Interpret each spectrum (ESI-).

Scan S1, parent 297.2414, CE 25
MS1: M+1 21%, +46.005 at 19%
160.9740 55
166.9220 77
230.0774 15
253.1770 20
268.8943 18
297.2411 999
Ion formula C18H33O3-; adduct and structure open. This scan alone may not settle the call. RT = 1329 s

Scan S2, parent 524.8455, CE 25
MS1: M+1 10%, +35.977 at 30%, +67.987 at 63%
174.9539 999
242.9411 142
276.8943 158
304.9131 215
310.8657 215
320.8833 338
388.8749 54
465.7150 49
Reads as inorganic or metal-containing ion. RT = 1330 s

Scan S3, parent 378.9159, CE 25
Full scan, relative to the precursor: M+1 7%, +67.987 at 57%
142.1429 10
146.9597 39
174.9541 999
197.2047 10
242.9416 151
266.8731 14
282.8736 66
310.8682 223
Reads as inorganic or metal-containing ion. RT = 1330 s

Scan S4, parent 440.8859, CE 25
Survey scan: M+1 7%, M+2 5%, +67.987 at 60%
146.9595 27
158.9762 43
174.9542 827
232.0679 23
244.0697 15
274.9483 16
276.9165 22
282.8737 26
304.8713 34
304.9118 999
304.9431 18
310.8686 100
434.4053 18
Reads as inorganic or metal-containing ion. This scan alone may not settle the call. RT = 1330 s

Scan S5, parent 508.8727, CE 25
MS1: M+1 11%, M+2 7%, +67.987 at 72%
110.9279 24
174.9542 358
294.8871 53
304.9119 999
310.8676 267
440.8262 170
Reads as inorganic or metal-containing ion. RT = 1330 s

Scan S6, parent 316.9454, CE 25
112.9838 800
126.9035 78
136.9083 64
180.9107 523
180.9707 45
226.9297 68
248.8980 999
Reads as inorganic or metal-containing ion. The spectrum may be mixed. RT = 1331 s

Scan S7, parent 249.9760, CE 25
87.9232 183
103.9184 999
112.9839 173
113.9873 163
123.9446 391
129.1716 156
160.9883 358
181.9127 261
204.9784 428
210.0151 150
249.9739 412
Reads as inorganic or metal-containing ion. RT = 1331 s

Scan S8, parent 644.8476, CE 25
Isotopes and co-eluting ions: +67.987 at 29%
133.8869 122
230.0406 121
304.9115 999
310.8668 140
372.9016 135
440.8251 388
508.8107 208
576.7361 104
Reads as inorganic or metal-containing ion. RT = 1331 s

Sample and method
Sample origin: Mus musculus
MS platform: Thermo Q Exactive Plus Orbitrap
Treatment: high-fat diet
Method: negative mode, reversed phase C18
Genotype: LBP overexpression knock-in (LBP KI/KI)
Material: liver
Time: 16 weeks
Sample: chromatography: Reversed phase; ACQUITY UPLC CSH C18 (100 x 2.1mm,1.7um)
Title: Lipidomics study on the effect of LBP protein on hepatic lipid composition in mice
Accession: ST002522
